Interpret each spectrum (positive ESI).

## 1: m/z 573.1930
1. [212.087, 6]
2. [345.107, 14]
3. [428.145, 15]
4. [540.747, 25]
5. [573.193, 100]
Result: Ion formula probably C27H34NaO12+. Another ion of the same compound would help confirm this. RT 179 s.
Annotated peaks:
573.193: precursor
345.107: C20H18NaO4+

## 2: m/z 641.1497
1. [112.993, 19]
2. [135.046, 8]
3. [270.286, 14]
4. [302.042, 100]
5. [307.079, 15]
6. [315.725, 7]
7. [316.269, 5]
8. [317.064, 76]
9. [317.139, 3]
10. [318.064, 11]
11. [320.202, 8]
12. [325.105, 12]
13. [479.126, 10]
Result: C31H29O15+; most likely C31H28O15 as [M+H]+. No structure assigned. RT 192 s.
Structure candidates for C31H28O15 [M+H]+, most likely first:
COc1c(OC2OC(COC(=O)C=Cc3ccc(O)c(O)c3)C(O)C(O)C2O)cc2oc(-c3ccc(O)c(O)c3)cc(=O)c2c1O: 0.29
not listed: 0.71
Annotated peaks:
325.105: C19H17O5+
317.064: C16H13O7+
307.079: C15H15O7+

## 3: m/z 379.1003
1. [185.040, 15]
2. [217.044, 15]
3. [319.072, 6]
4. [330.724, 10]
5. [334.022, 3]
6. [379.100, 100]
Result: Ion formula probably C16H20NaO9+. Another ion of the same compound would help confirm this. RT 126 s.

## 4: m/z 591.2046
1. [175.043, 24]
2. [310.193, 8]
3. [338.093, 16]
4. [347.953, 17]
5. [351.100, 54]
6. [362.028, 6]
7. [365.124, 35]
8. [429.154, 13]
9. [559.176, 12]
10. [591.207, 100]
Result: Ion formula probably C27H36NaO13+. This scan alone may not settle the call. RT 153 s.

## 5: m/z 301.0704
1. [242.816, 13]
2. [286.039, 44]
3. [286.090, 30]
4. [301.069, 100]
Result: Ion formula probably C16H13O6+. May be an in-source fragment. RT 187 s.

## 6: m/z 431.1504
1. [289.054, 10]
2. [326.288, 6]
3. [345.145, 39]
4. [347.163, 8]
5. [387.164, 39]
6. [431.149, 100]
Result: Candidate ion formulas, none certain: C23H27O6S+ (score 0.12, explains 88%). RT 122 s.

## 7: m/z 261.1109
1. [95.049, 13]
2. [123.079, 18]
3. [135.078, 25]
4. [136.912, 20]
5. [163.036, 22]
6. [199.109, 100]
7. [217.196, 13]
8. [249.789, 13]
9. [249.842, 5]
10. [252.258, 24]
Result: Ion formula probably C15H17O4+. This scan alone may not settle the call. Much of the strong signal is not assigned to this ion. RT 140 s.

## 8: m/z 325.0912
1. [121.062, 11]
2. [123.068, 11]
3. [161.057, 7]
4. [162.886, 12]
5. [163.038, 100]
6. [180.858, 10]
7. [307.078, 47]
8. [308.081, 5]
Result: C15H17O8+; most likely C15H16O8 as [M+H]+. No structure assigned. RT 187 s.
Structure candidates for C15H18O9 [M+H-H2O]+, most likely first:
Caffeic acid hexoside, O=C(C=Cc1ccc(O)c(O)c1)OC1OC(CO)C(O)C(O)C1O: 0.15
not listed: 0.85
Annotated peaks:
163.038: C9H7O3+

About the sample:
Organism or sample type: Rosmarinus officinalis
Mass spectrometer: Maxis II qTOF
Material: leaf
Method: Maxis II qTOF
Setting: plant zone 4
Data set: Rosmarinus officinalis - Rosemary plant - 3D molecular cartography
